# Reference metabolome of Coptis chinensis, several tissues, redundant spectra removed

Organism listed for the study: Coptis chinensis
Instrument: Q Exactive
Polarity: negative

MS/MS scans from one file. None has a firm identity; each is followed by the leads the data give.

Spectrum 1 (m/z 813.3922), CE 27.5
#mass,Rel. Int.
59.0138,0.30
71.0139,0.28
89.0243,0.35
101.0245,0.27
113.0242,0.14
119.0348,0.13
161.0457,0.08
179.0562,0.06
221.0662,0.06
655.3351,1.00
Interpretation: Best ion formula, uncertain: C40H61O17-.
Peaks: m/z 59.0138 C2H3O2-; m/z 71.0139 C3H3O2-; m/z 89.0243 C3H5O3-; m/z 101.0245 C4H5O3-; m/z 113.0242 C5H5O3-; m/z 119.0348 C4H7O4-; m/z 161.0457 C6H9O5-; m/z 179.0562 C6H11O6-; m/z 221.0662 C8H13O7-; m/z 655.3351 C33H51O13-

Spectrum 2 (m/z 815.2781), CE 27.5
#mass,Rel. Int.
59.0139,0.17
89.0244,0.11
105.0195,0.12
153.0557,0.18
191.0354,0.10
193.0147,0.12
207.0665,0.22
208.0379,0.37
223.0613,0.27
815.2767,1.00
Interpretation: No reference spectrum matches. Formula: undetermined. Small ions: 153.0557 C8H9O3-, 105.0195 C3H5O4-, 89.0244 C3H5O3-, 59.0139 C2H3O2-. Possible markers: 89.0244 (lactate).

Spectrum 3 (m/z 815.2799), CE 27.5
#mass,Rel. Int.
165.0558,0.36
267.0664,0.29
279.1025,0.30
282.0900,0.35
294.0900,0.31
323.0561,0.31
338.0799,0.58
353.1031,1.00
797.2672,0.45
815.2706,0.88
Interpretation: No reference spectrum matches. Formula: undetermined.

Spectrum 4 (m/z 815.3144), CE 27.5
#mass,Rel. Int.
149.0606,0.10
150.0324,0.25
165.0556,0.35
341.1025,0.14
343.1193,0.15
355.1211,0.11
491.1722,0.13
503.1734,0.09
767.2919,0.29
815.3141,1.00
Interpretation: Best ion formula, uncertain: C41H51O17-.
Peaks: m/z 149.0606 C9H9O2-; m/z 150.0324 C8H6O3-•; m/z 165.0556 C9H9O3-; m/z 341.1025 C19H17O6-; m/z 343.1193 C19H19O6-; m/z 491.1722 C28H27O8-; m/z 503.1734 C29H27O8-; m/z 767.2919 C40H47O15-; m/z 815.3141 C41H51O17- (precursor)

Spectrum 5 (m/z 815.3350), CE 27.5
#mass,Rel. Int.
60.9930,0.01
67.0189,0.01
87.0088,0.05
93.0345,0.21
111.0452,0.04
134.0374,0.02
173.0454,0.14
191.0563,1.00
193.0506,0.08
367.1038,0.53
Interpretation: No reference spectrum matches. Formula: undetermined. Small ions: 93.0345 C6H5O-, 87.0088 C3H3O3-. Possible markers: 93.0345 (phenolate).

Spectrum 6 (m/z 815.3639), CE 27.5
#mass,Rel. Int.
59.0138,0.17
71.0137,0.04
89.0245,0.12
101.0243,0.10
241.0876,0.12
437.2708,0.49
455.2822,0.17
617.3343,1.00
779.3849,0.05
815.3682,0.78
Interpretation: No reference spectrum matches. Formula: undetermined. Small ions: 101.0243 C4H5O3-, 89.0245 C3H5O3-, 59.0138 C2H3O2-.

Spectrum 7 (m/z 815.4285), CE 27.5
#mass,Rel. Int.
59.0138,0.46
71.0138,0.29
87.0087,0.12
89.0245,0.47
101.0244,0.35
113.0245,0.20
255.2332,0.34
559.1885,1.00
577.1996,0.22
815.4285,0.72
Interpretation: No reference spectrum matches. Formula: undetermined. Small ions: 113.0245 C5H5O3-, 101.0244 C4H5O3-, 89.0245 C3H5O3-, 87.0087 C3H3O3-, 71.0138 C3H3O2-, 59.0138 C2H3O2-. Possible markers: 113.0245 (hexuronic acid or hexose fragment), 89.0245 (lactate).

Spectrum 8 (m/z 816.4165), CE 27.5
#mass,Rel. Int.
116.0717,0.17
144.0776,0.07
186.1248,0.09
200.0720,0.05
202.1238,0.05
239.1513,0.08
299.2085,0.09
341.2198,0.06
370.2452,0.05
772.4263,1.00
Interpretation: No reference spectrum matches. Formula: undetermined. Precursor loses CO2 to 772.4263. Small ions: 144.0776 C5H10N3O2-, 116.0717 C5H10NO2-.

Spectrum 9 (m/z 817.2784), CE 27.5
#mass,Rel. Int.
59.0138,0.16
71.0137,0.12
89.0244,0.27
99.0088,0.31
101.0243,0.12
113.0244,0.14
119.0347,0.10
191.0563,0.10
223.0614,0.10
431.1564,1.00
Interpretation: Best ion formula, uncertain: C36H49O21-.
Peaks: m/z 59.0138 C2H3O2-; m/z 71.0137 C3H3O2-; m/z 89.0244 C3H5O3-; m/z 99.0088 C4H3O3-; m/z 101.0243 C4H5O3-; m/z 113.0244 C5H5O3-; m/z 119.0347 C4H7O4-; m/z 191.0563 C7H11O6-; m/z 223.0614 C11H11O5-; m/z 431.1564 C19H27O11-

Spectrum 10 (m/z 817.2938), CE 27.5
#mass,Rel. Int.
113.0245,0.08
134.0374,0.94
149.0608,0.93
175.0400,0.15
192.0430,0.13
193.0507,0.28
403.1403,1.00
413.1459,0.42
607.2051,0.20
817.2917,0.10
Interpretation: Best ion formula, uncertain: C40H49O18-.
Peaks: m/z 113.0245 C5H5O3-; m/z 134.0374 C8H6O2-•; m/z 149.0608 C9H9O2-; m/z 175.0400 C10H7O3-; m/z 192.0430 C10H8O4-•; m/z 193.0507 C10H9O4-; m/z 403.1403 C21H23O8-; m/z 413.1459 C19H25O10-; m/z 607.2051 C29H35O14-; m/z 817.2917 C40H49O18- (precursor)

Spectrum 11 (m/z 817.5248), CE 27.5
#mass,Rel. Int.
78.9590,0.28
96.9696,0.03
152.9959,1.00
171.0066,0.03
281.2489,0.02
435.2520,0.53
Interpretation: Best ion formula, uncertain: C43H78O12P-.
Peaks: m/z 78.9590 O3P-; m/z 152.9959 C3H6O5P-; m/z 435.2520 C21H40O7P-

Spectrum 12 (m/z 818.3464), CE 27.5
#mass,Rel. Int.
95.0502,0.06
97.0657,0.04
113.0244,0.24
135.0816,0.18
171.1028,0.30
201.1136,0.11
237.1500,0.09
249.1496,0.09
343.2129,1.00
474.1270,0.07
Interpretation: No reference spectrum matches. Formula: undetermined. Small ions: 171.1028 C9H15O3-, 135.0816 C9H11O-, 113.0244 C5H5O3-, 95.0502 C6H7O-. Possible markers: 113.0244 (hexuronic acid or hexose fragment).

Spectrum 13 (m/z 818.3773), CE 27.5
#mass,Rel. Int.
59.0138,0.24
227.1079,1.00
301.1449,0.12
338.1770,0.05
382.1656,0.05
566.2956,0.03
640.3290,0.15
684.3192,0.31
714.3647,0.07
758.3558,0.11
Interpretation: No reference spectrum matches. Formula: undetermined. Precursor loses C2H4O2 to 758.3558. Small ions: 59.0138 C2H3O2-.

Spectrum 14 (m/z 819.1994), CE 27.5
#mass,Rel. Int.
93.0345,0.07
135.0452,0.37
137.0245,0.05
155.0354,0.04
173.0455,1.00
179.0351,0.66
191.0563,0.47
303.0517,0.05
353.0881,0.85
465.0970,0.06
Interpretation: C37H39O21-; most likely C37H40O21 as [M-H]-. No structure assigned.
Peaks: m/z 93.0345 C6H5O-; m/z 135.0452 C8H7O2-; m/z 137.0245 C7H5O3-; m/z 155.0354 C7H7O4-; m/z 173.0455 C7H9O5-; m/z 179.0351 C9H7O4-; m/z 191.0563 C7H11O6-; m/z 303.0517 C15H11O7-; m/z 353.0881 C16H17O9-

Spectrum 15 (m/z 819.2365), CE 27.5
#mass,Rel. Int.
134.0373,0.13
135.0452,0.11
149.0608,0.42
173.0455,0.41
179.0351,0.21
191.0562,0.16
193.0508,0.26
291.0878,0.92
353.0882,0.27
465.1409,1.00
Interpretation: Best ion formula, uncertain: C38H43O20-.
Peaks: m/z 134.0373 C8H6O2-•; m/z 135.0452 C8H7O2-; m/z 149.0608 C9H9O2-; m/z 173.0455 C7H9O5-; m/z 179.0351 C9H7O4-; m/z 191.0562 C7H11O6-; m/z 193.0508 C10H9O4-; m/z 291.0878 C15H15O6-; m/z 353.0882 C16H17O9-; m/z 465.1409 C22H25O11-

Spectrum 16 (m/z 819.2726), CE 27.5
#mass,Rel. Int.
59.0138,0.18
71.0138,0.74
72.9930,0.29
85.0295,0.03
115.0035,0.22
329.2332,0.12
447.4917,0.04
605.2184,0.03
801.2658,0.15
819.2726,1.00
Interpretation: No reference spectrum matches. Formula: undetermined. Small ions: 115.0035 C4H3O4-, 72.9930 C2HO3-, 71.0138 C3H3O2-, 59.0138 C2H3O2-.

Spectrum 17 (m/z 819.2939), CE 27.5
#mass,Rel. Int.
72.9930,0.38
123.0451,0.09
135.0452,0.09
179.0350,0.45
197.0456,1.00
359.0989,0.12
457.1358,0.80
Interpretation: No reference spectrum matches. Formula: undetermined. Small ions: 123.0451 C7H7O2-, 72.9930 C2HO3-.

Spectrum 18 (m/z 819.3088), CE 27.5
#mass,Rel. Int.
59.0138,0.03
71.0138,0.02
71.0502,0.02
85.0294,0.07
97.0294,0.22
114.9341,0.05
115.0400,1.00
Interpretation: Best ion formula, uncertain: C40H51O18-.
Candidates for C40H52O18 [M-H]-, with the chance of each: 0.14 swietenialide C, COC(=O)CC1C2(C)CC3(O)C4(OC(C)(OC)OC4C45OC6(C)OC4(CC(=O)OC)C(C)(C(OC(C)=O)c4ccoc4)CC(O)C5(O6)C13C)C2OC(=O)C1(C)OC1C; 0.86 none of these
Peaks: m/z 85.0294 C4H5O2-; m/z 97.0294 C5H5O2-; m/z 115.0400 C5H7O3-

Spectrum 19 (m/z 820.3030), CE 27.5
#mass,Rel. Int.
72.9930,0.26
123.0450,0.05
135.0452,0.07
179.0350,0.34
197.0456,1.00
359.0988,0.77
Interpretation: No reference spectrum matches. Formula: undetermined. Small ions: 123.0450 C7H7O2-, 72.9930 C2HO3-.

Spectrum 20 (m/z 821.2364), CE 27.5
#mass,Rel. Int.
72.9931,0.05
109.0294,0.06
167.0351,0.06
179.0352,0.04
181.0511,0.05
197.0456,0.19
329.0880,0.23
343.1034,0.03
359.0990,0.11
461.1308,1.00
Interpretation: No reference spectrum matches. Formula: undetermined. Small ions: 109.0294 C6H5O2-, 72.9931 C2HO3-.

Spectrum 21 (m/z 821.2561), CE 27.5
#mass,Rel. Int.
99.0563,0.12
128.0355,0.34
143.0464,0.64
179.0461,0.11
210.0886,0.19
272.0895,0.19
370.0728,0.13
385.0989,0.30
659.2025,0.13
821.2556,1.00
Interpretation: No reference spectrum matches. Formula: undetermined. Precursor loses C6H10O5 to 659.2025. Small ions: 143.0464 C5H7N2O3-, 128.0355 C5H6NO3-, 99.0563 C4H7N2O-.

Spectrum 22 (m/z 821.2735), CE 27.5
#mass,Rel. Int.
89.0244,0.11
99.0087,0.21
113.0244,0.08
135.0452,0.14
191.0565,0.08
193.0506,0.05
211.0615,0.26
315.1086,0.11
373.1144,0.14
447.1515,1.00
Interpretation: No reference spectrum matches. Formula: undetermined. Small ions: 113.0244 C5H5O3-, 99.0087 C4H3O3-, 89.0244 C3H5O3-.

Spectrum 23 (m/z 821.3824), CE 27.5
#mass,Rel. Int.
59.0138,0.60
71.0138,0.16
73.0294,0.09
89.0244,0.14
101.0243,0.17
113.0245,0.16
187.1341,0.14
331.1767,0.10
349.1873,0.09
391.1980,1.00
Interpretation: Best ion formula, uncertain: C38H61O19-.
Peaks: m/z 59.0138 C2H3O2-; m/z 71.0138 C3H3O2-; m/z 73.0294 C3H5O2-; m/z 89.0244 C3H5O3-; m/z 101.0243 C4H5O3-; m/z 113.0245 C5H5O3-; m/z 187.1341 C10H19O3-; m/z 331.1767 C16H27O7-; m/z 349.1873 C16H29O8-; m/z 391.1980 C18H31O9-

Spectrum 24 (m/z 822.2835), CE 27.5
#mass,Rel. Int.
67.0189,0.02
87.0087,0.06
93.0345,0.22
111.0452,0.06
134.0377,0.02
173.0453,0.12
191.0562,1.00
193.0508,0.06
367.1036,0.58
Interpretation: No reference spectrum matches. Formula: undetermined. Small ions: 111.0452 C6H7O2-, 93.0345 C6H5O-, 87.0087 C3H3O3-. Possible markers: 93.0345 (phenolate).

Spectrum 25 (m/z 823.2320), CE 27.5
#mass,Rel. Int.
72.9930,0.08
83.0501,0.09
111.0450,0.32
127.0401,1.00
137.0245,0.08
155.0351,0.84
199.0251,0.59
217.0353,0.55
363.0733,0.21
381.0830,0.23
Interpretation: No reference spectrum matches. Formula: undetermined. Small ions: 127.0401 C6H7O3-, 111.0450 C6H7O2-, 83.0501 C5H7O-, 72.9930 C2HO3-.

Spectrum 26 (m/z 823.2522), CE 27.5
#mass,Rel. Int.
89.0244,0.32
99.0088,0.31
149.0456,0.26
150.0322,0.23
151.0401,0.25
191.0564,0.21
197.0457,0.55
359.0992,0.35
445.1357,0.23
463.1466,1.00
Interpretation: Best ion formula, uncertain: C34H47O23-.
Peaks: m/z 89.0244 C3H5O3-; m/z 99.0088 C4H3O3-; m/z 149.0456 C5H9O5-; m/z 150.0322 C8H6O3-•; m/z 151.0401 C8H7O3-; m/z 191.0564 C7H11O6-; m/z 197.0457 C9H9O5-; m/z 359.0992 C15H19O10-; m/z 445.1357 C19H25O12-; m/z 463.1466 C19H27O13-

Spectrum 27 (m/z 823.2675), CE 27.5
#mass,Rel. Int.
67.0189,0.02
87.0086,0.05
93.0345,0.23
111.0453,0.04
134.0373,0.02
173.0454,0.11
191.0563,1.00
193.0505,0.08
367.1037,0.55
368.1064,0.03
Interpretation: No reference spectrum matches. Formula: undetermined. Small ions: 93.0345 C6H5O-, 87.0086 C3H3O3-. Possible markers: 93.0345 (phenolate).

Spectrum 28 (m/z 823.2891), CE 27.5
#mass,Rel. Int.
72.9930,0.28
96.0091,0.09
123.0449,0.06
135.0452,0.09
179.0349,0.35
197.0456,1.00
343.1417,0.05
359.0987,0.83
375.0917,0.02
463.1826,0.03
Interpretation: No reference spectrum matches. Formula: undetermined. Small ions: 96.0091 C4H2NO2-, 72.9930 C2HO3-.

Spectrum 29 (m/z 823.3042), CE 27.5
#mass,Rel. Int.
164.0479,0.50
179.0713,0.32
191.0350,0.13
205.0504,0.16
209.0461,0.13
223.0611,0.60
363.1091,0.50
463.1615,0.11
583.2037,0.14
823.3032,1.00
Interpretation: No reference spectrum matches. Formula: undetermined.

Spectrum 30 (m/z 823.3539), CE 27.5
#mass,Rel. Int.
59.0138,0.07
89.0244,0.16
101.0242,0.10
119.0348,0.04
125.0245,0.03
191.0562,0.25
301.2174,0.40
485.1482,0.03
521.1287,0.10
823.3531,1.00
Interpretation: Best ion formula, uncertain: C38H60ClO17-.
Peaks: m/z 59.0138 C2H3O2-; m/z 89.0244 C3H5O3-; m/z 101.0242 C4H5O3-; m/z 119.0348 C4H7O4-; m/z 125.0245 C6H5O3-; m/z 191.0562 C7H11O6-; m/z 301.2174 C20H29O2-; m/z 521.1287 C18H30ClO15-; m/z 823.3531 C38H60ClO17- (precursor)
